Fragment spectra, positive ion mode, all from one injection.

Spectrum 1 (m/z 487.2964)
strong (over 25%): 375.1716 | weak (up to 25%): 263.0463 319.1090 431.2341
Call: Tentatively CC(C)(C)c1cc2c(c(C(C)(C)C)c1)OP(=O)(O)Oc1c(cc(C(C)(C)C)cc1C(C)(C)C)C2 (C29H43O4P, [M+H]+). Likely class: Organic phosphoric acids and derivatives. Observed at 321 s.
Chance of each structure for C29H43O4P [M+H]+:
- CC(C)(C)c1cc2c(c(C(C)(C)C)c1)OP(=O)(O)Oc1c(cc(C(C)(C)C)cc1C(C)(C)C)C2, p=0.54
- CC(C)(C)c1ccc2c(C(C)(C)C)c1Cc1c(C(C)(C)C)ccc(c1C(C)(C)C)OP(=O)(O)O2, p=0.04
- COP1(=O)Oc2c(cc(C(C)(C)C)cc2C(C)(C)C)-c2cc(C(C)(C)C)cc(C(C)(C)C)c2O1, p=0.04
- CC(C)(C)c1cc2c(c(C(C)(C)C)c1)Cc1c(cc(C(C)(C)C)cc1C(C)(C)C)OP(=O)(O)O2, p=0.04
- other, p=0.34
Fragment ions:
- 319.1090: C17H20O4P+
- 375.1716: C21H28O4P+
- 431.2341: C25H36O4P+ (loss of C4H8)

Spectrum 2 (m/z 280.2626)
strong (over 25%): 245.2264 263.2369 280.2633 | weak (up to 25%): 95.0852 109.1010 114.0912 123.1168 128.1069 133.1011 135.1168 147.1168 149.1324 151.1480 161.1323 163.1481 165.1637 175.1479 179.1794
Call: Ion C18H34NO+, likely [M+H]+ of C18H33NO; structure open. Likely class: Fatty Acyls. Observed at 327 s.
Fragment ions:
- 95.0852: C7H11+
- 109.1010: C8H13+
- 114.0912: C6H12NO+
- 123.1168: C9H15+
- 128.1069: C7H14NO+
- 133.1011: C10H13+
- 135.1168: C10H15+
- 147.1168: C11H15+
- 149.1324: C11H17+
- 151.1480: C11H19+
- 163.1481: C12H19+
- 165.1637: C12H21+
- 179.1794: C13H23+
- 245.2264: C18H29+ (loss of H2O + NH3)
- 263.2369: C18H31O+ (loss of NH3)
- 280.2633: C18H34NO+ (precursor)

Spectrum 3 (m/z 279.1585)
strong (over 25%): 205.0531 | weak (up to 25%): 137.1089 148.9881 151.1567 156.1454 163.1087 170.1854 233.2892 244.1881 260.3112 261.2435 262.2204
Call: Ion formula C16H23O4+; adduct and structure open. A better scan would help confirm this. Some main peaks are unassigned, so the spectrum may be mixed. Observed at 328 s.

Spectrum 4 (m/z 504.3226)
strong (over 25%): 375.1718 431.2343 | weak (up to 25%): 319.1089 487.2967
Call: Best ion formula, uncertain: C29H47NO4P+. Observed at 329 s.
Chance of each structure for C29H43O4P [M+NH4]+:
- CC(C)(C)c1cc2c(c(C(C)(C)C)c1)OP(=O)(O)Oc1c(cc(C(C)(C)C)cc1C(C)(C)C)C2, p=0.47
- other, p=0.53
Fragment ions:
- 319.1089: C17H20O4P+
- 375.1718: C21H28O4P+
- 431.2343: C25H36O4P+ (loss of C4H11N)
- 487.2967: C29H44O4P+ (loss of NH3)

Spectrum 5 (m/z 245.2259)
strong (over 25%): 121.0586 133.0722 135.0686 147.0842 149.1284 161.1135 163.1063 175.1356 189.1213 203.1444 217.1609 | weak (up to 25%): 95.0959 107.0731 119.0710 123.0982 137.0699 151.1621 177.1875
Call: Best ion formula, uncertain: C18H29+. Another ion of the same compound would help confirm this. Some main peaks are unassigned, so the spectrum may be mixed. Observed at 357 s.

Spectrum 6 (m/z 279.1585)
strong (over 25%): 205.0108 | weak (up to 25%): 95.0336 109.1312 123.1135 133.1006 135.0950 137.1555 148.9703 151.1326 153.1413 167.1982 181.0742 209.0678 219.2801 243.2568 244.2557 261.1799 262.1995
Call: Ion formula C16H23O4+; adduct and structure open. A better scan would help confirm this. Some main peaks are unassigned, so the spectrum may be mixed. Observed at 361 s.

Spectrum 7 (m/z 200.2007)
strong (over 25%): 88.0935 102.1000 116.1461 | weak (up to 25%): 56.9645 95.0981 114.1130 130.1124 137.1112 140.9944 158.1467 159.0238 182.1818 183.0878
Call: Best ion formula, uncertain: C12H26NO+. A better scan would help confirm this. Some main peaks are unassigned, so the spectrum may be mixed. Observed at 364 s.

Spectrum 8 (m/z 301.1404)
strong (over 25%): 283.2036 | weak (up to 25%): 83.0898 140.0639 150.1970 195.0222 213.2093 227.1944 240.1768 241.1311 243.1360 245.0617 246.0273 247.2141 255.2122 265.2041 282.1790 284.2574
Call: Ion formula C16H22NaO4+; adduct and structure open. Another ion of the same compound would help confirm this. Observed at 376 s.

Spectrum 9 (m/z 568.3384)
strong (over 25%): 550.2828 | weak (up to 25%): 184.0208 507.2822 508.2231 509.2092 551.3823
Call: Ion formula C30H51NO7P+; adduct and structure open. A better scan would help confirm this. Some main peaks are unassigned, so the spectrum may be mixed. Observed at 383 s.

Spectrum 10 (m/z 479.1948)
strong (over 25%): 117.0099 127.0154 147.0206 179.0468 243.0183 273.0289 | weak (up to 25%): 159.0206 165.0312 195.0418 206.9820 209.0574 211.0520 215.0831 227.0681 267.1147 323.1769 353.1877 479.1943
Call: Ion C21H37O8P2+, likely [M+H]+ of C21H36O8P2; structure open. Observed at 392 s.
Chance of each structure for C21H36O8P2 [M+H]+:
- COP(=O)(OC)OCC1(CO)COP(Oc2ccc(C(C)(C)C)cc2C(C)(C)C)OC1 (in silico), p=0.13
- other, p=0.87
Fragment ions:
- 127.0154: C2H8O4P+
- 147.0206: C5H8O3P+
- 159.0206: C6H8O3P+
- 165.0312: C5H10O4P+
- 179.0468: C6H12O4P+
- 195.0418: C6H12O5P+
- 206.9820: C2H9O7P2+
- 209.0574: C7H14O5P+
- 211.0520: C10H12O3P+
- 243.0183: C6H13O6P2+
- 273.0289: C7H15O7P2+
- 323.1769: C18H28O3P+
- 353.1877: C19H30O4P+
- 479.1943: C21H37O8P2+ (precursor)

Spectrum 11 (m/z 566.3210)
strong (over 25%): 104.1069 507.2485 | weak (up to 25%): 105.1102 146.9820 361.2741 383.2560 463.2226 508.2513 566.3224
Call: Probably LPC 20:4, C28H50NO7P, as [M+Na]+. Observed at 393 s.
Fragment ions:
- 104.1069: C5H14NO+
- 146.9820: C2H5NaO4P+
- 507.2485: C25H41NaO7P+ (loss of C3H9N)
- 566.3224: C28H50NNaO7P+ (precursor)

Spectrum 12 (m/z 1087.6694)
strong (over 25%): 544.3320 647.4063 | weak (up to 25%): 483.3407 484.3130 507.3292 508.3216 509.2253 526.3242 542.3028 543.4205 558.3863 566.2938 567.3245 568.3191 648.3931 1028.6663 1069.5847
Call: Ion formula C56H101N2O14P2+; adduct and structure open. A better scan would help confirm this. Some main peaks are unassigned, so the spectrum may be mixed. Observed at 404 s.

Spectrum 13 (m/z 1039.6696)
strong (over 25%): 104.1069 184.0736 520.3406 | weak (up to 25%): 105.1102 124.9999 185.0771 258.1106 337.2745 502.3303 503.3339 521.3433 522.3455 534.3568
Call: Best ion formula, uncertain: C52H101N2O14P2+. Likely class: Glycerophospholipids. Observed at 405 s.
Fragment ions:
- 104.1069: C5H14NO+
- 184.0736: C5H15NO4P+

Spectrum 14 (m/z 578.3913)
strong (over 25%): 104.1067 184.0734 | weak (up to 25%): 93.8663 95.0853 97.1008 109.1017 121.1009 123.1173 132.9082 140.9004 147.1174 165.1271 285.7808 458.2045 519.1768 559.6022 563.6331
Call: Fragments with one fitting formula: 123.1173 C9H15+, 121.1009 C9H13+, 109.1017 C8H13+, 104.1067 C5H14NO+, 97.1008 C7H13+, 95.0853 C7H11+. Often a marker: 104.1067 (choline); isomers are possible. Formula: undetermined. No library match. Observed at 407 s.

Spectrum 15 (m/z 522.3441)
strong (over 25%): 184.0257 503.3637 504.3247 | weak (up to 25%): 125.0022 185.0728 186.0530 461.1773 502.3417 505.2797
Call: Best ion formula, uncertain: C26H51NO7P+. What was isolated is the M+2 isotope of that ion. Observed at 413 s.

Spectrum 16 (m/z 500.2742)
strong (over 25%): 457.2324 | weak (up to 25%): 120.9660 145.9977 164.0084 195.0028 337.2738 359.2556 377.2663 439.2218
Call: Tentatively the lipid LPE 18:2 (C23H44NO7P, [M+Na]+). Observed at 421 s.
Fragment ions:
- 337.2738: C21H37O3+
- 439.2218: C21H37NaO6P+ (loss of C2H7NO)
- 457.2324: C21H39NaO7P+ (loss of C2H5N)

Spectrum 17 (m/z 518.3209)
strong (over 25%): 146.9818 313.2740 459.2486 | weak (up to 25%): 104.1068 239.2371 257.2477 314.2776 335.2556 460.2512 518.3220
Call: Tentatively the lipid LPC 16:0 (C24H50NO7P, [M+Na]+). Observed at 427 s.
Fragment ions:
- 146.9818: C2H5NaO4P+
- 313.2740: C19H37O3+
- 459.2486: C21H41NaO7P+ (loss of C3H9N)
- 518.3220: C24H50NNaO7P+ (precursor)

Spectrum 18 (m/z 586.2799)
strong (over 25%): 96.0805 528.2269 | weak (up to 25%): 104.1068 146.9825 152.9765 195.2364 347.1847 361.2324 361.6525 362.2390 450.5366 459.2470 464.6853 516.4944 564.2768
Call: Fragments with one fitting formula: 104.1068 C5H14NO+, 96.0805 C6H10N+. Formula: undetermined. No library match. Observed at 439 s.

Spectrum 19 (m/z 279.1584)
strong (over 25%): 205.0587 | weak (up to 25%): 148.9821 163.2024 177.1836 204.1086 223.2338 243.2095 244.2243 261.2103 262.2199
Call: Ion formula C16H23O4+; adduct and structure open. A better scan would help confirm this. Some main peaks are unassigned, so the spectrum may be mixed. Observed at 444 s.

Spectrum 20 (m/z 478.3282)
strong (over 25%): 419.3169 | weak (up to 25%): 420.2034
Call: Tentatively the lipid LPC O-16:2 (C24H48NO6P, [M+H]+). A better scan would help confirm this. Observed at 446 s.

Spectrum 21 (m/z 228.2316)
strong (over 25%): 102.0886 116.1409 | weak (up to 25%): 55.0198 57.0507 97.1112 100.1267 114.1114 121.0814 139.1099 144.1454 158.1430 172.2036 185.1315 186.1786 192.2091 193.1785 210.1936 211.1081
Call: Ion formula C14H30NO+; adduct and structure open. A better scan would help confirm this. Observed at 447 s.

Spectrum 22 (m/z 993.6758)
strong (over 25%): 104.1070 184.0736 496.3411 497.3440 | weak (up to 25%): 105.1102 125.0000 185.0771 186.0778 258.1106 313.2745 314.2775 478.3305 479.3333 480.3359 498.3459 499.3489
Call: Best ion formula, uncertain: C48H101N2O14P2+. What was isolated is the M+2 isotope of that ion. Observed at 447 s.

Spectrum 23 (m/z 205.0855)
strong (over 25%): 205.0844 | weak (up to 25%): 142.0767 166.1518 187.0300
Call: Best ion formula, uncertain: C12H13O3+. A better scan would help confirm this. Observed at 452 s.

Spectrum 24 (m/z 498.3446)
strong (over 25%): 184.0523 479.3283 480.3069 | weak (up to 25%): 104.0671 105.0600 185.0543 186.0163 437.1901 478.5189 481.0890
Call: Best ion formula, uncertain: C24H51NO7P+. What was isolated is the M+2 isotope of that ion. Observed at 456 s.

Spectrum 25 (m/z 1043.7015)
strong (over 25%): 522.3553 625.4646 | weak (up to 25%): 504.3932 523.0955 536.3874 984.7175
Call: Ion formula C52H105N2O14P2+; adduct and structure open. A better scan would help confirm this. Some main peaks are unassigned, so the spectrum may be mixed. Observed at 461 s.

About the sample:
Species: Homo sapiens
Study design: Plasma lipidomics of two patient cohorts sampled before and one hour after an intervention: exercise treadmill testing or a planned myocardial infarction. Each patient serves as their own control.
Extract: modified Folch chloroform/methanol
Method: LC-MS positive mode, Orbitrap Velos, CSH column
Material: plasma
Dataset: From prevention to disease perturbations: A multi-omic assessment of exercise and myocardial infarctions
